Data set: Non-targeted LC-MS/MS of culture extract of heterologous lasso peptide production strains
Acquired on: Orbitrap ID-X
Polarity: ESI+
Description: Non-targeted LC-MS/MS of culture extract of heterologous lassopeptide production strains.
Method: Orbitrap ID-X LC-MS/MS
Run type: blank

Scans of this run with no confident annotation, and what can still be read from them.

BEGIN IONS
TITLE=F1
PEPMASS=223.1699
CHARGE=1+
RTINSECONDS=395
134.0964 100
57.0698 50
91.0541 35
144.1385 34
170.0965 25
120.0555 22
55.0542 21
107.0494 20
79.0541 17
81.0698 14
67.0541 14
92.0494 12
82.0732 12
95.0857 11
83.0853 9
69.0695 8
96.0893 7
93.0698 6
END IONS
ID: C14H23O2+; most likely C14H22O2 as [M+H]+. No structure assigned.

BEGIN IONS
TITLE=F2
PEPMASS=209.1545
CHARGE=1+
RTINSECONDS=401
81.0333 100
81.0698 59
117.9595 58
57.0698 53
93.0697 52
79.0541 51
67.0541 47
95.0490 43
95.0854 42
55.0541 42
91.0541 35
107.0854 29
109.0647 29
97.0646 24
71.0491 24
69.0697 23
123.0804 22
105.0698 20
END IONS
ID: C13H21O2+; most likely C13H20O2 as [M+H]+. No structure assigned.
Peak assignments: 123.0804 C8H11O+ (C5H10O lost); 109.0647 C7H9O+; 107.0854 C8H11+; 105.0698 C8H9+; 97.0646 C6H9O+; 95.0854 C7H11+; 95.0490 C6H7O+; 93.0697 C7H9+; 91.0541 C7H7+; 81.0698 C6H9+; 81.0333 C5H5O+; 79.0541 C6H7+; 71.0491 C4H7O+; 69.0697 C5H9+; 67.0541 C5H7+; 57.0698 C4H9+; 55.0541 C4H7+

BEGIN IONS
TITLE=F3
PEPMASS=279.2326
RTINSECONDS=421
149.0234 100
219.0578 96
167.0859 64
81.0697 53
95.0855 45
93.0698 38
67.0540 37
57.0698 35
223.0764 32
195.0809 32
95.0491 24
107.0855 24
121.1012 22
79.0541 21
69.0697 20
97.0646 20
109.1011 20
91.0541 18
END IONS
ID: The ion is C18H31O2+.
Peak assignments: 121.1012 C9H13+; 109.1011 C8H13+; 107.0855 C8H11+; 97.0646 C6H9O+; 95.0855 C7H11+; 95.0491 C6H7O+; 93.0698 C7H9+; 91.0541 C7H7+; 81.0697 C6H9+; 79.0541 C6H7+; 69.0697 C5H9+; 67.0540 C5H7+; 57.0698 C4H9+

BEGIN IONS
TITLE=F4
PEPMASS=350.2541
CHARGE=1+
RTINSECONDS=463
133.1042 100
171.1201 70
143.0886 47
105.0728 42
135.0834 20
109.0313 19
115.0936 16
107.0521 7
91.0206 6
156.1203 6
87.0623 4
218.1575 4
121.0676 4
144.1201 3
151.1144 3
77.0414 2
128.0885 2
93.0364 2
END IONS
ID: Ranked ion formulas (unconfirmed): C21H36NOS+ (74% of fragment height).

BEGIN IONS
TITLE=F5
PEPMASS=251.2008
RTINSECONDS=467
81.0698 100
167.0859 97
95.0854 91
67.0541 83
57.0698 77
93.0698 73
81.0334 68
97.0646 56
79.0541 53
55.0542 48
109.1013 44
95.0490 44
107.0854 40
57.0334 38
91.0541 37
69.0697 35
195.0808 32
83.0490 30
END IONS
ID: C16H27O2+; most likely C16H26O2 as [M+H]+. No structure assigned.
Peak assignments: 109.1013 C8H13+; 107.0854 C8H11+; 97.0646 C6H9O+; 95.0854 C7H11+; 95.0490 C6H7O+; 93.0698 C7H9+; 91.0541 C7H7+; 83.0490 C5H7O+; 81.0698 C6H9+; 81.0334 C5H5O+; 79.0541 C6H7+; 69.0697 C5H9+; 67.0541 C5H7+; 57.0698 C4H9+; 57.0334 C3H5O+; 55.0542 C4H7+

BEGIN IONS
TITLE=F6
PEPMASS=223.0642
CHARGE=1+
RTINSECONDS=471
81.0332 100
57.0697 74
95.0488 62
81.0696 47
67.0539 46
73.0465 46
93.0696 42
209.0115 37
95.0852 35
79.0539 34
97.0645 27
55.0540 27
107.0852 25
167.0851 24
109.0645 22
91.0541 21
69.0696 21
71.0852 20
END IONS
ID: Fragments with one fitting formula: 107.0852 C8H11+, 95.0852 C7H11+, 93.0696 C7H9+, 91.0541 C7H7+, 81.0696 C6H9+, 79.0539 C6H7+, 71.0852 C5H11+, 69.0696 C5H9+, 67.0539 C5H7+, 57.0697 C4H9+, 55.0540 C4H7+. Often a marker: 91.0541 (benzyl or tropylium); isomers are possible.

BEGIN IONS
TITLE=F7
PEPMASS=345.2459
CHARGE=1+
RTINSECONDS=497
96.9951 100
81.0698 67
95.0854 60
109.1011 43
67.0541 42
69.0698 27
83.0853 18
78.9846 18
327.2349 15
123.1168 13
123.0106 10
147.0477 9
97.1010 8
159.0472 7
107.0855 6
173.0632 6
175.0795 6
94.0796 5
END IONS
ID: Precursor loses H2O to 327.2349. Ranked ion formulas (unconfirmed): C19H37O3S+ (97% of fragment height). If C19H37O3S+: fragments: 327.2349 C19H35O2S+, 175.0795 C8H15O2S+, 173.0632 C8H13O2S+, 159.0472 C7H11O2S+, 147.0477 C6H11O2S+, 123.1168 C9H15+, 123.0106 C3H7O3S+, 109.1011 C8H13+, 107.0855 C8H11+, 97.1010 C7H13+, 96.9951 CH5O3S+, 95.0854 C7H11+, 83.0853 C6H11+, 81.0698 C6H9+, 78.9846 CH3O2S+, 69.0698 C5H9+, 67.0541 C5H7+.

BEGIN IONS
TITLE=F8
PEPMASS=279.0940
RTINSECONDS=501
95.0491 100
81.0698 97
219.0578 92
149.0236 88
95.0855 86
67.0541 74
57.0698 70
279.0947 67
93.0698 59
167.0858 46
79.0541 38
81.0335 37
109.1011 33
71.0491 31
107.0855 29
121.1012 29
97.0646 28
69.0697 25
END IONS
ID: Best ion formula, uncertain: C18H16OP+. This scan alone may not settle the call.

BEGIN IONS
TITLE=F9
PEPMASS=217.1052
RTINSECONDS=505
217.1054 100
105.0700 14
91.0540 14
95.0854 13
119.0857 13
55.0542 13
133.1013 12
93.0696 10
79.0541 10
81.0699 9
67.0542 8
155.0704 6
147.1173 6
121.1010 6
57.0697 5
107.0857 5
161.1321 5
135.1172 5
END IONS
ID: Ranked ion formulas (unconfirmed): C14H17S+ (88% of fragment height). If C14H17S+: fragment formulas: 147.1173 C11H15+, 135.1172 C10H15+, 121.1010 C9H13+, 119.0857 C9H11+, 107.0857 C8H11+, 105.0700 C8H9+, 95.0854 C7H11+, 93.0696 C7H9+, 91.0540 C7H7+, 81.0699 C6H9+, 79.0541 C6H7+, 67.0542 C5H7+, 57.0697 C4H9+, 55.0542 C4H7+.

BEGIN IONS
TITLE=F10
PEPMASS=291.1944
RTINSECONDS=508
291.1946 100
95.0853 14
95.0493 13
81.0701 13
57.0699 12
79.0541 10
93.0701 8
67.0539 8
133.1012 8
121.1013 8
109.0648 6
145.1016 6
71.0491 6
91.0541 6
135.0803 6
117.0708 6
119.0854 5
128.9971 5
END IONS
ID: Best ion formula, uncertain: C18H27O3+.
Peak assignments: 291.1946 C18H27O3+ precursor; 145.1016 C11H13+; 135.0803 C9H11O+; 121.1013 C9H13+; 119.0854 C9H11+; 117.0708 C9H9+; 109.0648 C7H9O+; 95.0853 C7H11+; 95.0493 C6H7O+; 93.0701 C7H9+; 91.0541 C7H7+; 81.0701 C6H9+; 79.0541 C6H7+; 71.0491 C4H7O+; 67.0539 C5H7+; 57.0699 C4H9+

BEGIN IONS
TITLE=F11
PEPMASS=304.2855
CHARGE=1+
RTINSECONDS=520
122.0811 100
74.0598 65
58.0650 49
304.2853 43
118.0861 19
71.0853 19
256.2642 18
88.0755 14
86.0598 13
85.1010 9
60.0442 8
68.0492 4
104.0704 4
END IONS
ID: C17H38NO3+; most likely C17H37NO3 as [M+H]+. No structure assigned.
Peak assignments: 304.2853 C17H38NO3+ precursor; 256.2642 C16H34NO+ (CH4O2 lost); 122.0811 C4H12NO3+; 118.0861 C5H12NO2+; 88.0755 C4H10NO+; 86.0598 C4H8NO+; 85.1010 C6H13+; 74.0598 C3H8NO+; 71.0853 C5H11+; 60.0442 C2H6NO+; 58.0650 C3H8N+
Ranked candidates for C17H37NO3 [M+H]+: N,N-bis(2-hydroxyethyl)tridecan-1-amine oxide, CCCCCCCCCCCCC[N+]([O-])(CCO)CCO: 51%; CCCCCCCCCCCC(C)[N+]([O-])(CCO)CCO (in silico): 3%; something else: 46%

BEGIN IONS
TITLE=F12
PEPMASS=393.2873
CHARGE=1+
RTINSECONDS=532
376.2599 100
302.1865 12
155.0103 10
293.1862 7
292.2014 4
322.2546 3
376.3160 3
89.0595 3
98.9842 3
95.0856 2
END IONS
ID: Tentatively CC(C)(C)C(=O)Nc1cc(NC(=O)C(C)(C)C)cc(NC(=O)C(C)(C)C)c1 (C21H33N3O3, [M+NH4]+). Likely class: Benzene and substituted derivatives.
Peak assignments: 376.2599 C21H34N3O3+ (NH3 lost); 302.1865 C19H26O3+•; 293.1862 C16H25N2O3+
Ranked candidates for C21H33N3O3 [M+NH4]+: CC(C)(C)C(=O)Nc1cc(NC(=O)C(C)(C)C)cc(NC(=O)C(C)(C)C)c1: 63%; N-[3,5-bis(2-methylbutanoylamino)phenyl]-2-methylbutanamide, CCC(C)C(=O)Nc1cc(NC(=O)C(C)CC)cc(NC(=O)C(C)CC)c1: 5%; something else: 32%

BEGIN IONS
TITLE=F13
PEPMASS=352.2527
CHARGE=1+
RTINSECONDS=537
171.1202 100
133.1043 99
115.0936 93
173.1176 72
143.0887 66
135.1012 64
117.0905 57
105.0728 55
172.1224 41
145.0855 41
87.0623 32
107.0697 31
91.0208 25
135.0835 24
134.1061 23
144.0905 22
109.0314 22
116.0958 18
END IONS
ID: Fragments with one fitting formula: 135.1012 C6H15O3+, 107.0697 C4H11O3+.

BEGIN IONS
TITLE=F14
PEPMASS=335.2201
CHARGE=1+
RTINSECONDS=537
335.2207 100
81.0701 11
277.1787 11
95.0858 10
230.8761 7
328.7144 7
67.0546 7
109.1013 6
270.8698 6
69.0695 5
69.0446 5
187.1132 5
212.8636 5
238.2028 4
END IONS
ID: C18H32NaO4+; most likely C18H32O4 as [M+Na]+. No structure assigned.

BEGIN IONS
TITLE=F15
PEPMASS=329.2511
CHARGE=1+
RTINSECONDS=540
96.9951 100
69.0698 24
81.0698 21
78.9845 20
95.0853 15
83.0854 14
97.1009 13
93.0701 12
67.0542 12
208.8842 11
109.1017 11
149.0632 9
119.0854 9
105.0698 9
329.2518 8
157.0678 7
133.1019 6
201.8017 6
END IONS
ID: Fragments with one fitting formula: 119.0854 C9H11+, 109.1017 C8H13+, 105.0698 C8H9+, 97.1009 C7H13+, 95.0853 C7H11+, 93.0701 C7H9+, 83.0854 C6H11+, 81.0698 C6H9+, 69.0698 C5H9+, 67.0542 C5H7+.

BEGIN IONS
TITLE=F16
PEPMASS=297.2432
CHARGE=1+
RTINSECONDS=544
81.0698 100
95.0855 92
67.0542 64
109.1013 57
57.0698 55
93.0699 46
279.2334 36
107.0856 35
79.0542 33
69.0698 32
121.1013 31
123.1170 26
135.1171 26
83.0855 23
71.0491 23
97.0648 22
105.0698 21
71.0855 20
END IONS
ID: Tentatively the lipid FA 18:1;O2 (C18H34O4, [M+H-H2O]+).
Peak assignments: 279.2334 C18H31O2+ (H2O lost); 135.1171 C10H15+; 123.1170 C9H15+; 121.1013 C9H13+; 109.1013 C8H13+; 107.0856 C8H11+; 105.0698 C8H9+; 97.0648 C6H9O+; 95.0855 C7H11+; 93.0699 C7H9+; 83.0855 C6H11+; 81.0698 C6H9+; 79.0542 C6H7+; 71.0855 C5H11+; 71.0491 C4H7O+; 69.0698 C5H9+; 67.0542 C5H7+; 57.0698 C4H9+

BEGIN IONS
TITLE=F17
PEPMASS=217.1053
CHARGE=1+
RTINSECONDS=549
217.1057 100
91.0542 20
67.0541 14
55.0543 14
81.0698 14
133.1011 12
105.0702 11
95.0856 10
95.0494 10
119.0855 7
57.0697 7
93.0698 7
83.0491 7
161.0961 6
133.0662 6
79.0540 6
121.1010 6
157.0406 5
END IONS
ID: Ranked ion formulas (unconfirmed): C14H17S+ (75% of fragment height). If C14H17S+: fragments: 121.1010 C9H13+, 119.0855 C9H11+, 105.0702 C8H9+, 95.0856 C7H11+, 93.0698 C7H9+, 91.0542 C7H7+, 81.0698 C6H9+, 79.0540 C6H7+, 67.0541 C5H7+, 57.0697 C4H9+, 55.0543 C4H7+.

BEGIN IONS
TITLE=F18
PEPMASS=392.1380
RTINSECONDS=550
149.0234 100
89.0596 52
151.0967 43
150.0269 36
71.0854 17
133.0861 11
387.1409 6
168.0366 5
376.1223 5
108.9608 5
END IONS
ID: Fragments with one fitting formula: 89.0596 C4H9O2+, 71.0854 C5H11+. Often a marker: 89.0596 (polyethylene glycol unit); isomers are possible.

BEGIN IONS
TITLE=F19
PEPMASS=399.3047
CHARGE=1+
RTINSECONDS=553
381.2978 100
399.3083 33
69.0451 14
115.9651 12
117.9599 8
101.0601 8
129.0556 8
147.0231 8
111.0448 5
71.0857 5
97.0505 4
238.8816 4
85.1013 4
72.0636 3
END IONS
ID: Fragments with one fitting formula: 129.0556 C6H9O3+, 111.0448 C6H7O2+, 101.0601 C5H9O2+, 69.0451 C3H5N2+.

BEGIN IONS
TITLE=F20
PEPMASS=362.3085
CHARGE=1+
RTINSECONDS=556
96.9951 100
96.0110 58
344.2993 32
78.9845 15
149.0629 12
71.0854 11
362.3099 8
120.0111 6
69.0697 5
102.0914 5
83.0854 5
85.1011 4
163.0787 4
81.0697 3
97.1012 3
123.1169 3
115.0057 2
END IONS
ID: Fragments with one fitting formula: 71.0854 C5H11+, 69.0697 C5H9+.

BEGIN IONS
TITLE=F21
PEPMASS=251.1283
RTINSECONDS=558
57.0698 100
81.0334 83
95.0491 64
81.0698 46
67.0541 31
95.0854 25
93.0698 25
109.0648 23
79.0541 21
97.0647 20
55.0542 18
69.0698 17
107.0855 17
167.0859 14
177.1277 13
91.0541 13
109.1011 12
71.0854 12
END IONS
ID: C14H19O4+; most likely C14H18O4 as [M+H]+. No structure assigned.
Peak assignments: 177.1277 C12H17O+ (C2H2O3 lost); 167.0859 C13H11+ (CH8O4 lost); 109.1011 C8H13+; 109.0648 C7H9O+; 107.0855 C8H11+; 97.0647 C6H9O+; 95.0854 C7H11+; 95.0491 C6H7O+; 93.0698 C7H9+; 91.0541 C7H7+; 81.0698 C6H9+; 81.0334 C5H5O+; 79.0541 C6H7+; 71.0854 C5H11+; 69.0698 C5H9+; 67.0541 C5H7+; 57.0698 C4H9+; 55.0542 C4H7+

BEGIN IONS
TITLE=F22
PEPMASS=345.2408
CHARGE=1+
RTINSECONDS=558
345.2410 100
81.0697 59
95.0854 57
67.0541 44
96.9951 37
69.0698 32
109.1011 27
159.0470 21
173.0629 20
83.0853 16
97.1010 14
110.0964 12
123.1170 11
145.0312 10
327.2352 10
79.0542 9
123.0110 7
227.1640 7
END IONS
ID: Fragments with one fitting formula: 123.1170 C9H15+, 110.0964 C7H12N+, 109.1011 C8H13+, 97.1010 C7H13+, 95.0854 C7H11+, 83.0853 C6H11+, 81.0697 C6H9+, 79.0542 C6H7+, 69.0698 C5H9+, 67.0541 C5H7+.

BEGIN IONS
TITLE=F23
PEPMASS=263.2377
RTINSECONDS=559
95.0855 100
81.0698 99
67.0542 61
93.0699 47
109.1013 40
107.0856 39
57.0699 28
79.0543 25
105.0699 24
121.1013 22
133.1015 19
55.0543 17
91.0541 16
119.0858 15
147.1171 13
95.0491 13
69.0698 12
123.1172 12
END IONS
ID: The ion is C18H31O+. Likely class: Fatty Acyls.
Peak assignments: 147.1171 C11H15+; 123.1172 C9H15+; 121.1013 C9H13+; 119.0858 C9H11+; 109.1013 C8H13+; 107.0856 C8H11+; 105.0699 C8H9+; 95.0855 C7H11+; 95.0491 C6H7O+; 93.0699 C7H9+; 91.0541 C7H7+; 81.0698 C6H9+; 79.0543 C6H7+; 69.0698 C5H9+; 67.0542 C5H7+; 57.0699 C4H9+; 55.0543 C4H7+

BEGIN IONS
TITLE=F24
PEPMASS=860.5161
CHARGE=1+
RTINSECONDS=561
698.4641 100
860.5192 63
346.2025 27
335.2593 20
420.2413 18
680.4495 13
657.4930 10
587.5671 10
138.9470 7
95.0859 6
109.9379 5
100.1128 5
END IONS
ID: Precursor loses C6H10O5 to 698.4641, C6H12O6 to 680.4495. Fragments with one fitting formula: 95.0859 C7H11+.

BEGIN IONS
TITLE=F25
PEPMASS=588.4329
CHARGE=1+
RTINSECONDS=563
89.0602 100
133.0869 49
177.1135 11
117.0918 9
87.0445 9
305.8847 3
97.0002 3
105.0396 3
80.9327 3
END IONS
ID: C28H62NO11+; most likely C28H58O11 as [M+NH4]+. No structure assigned. Likely class: Organooxygen compounds. This scan alone may not settle the call.
Peak assignments: 117.0918 C6H13O2+; 89.0602 C4H9O2+; 87.0445 C4H7O2+
Ranked candidates for C28H58O11 [M+NH4]+: CCCCCCCCOCCOCCOCCOCCOCCOCCOCCOCCOCCOCCO: 45%; CCCCC(CC)COCCOCCOCCOCCOCCOCCOCCOCCOCCOCCO: 5%; something else: 50%
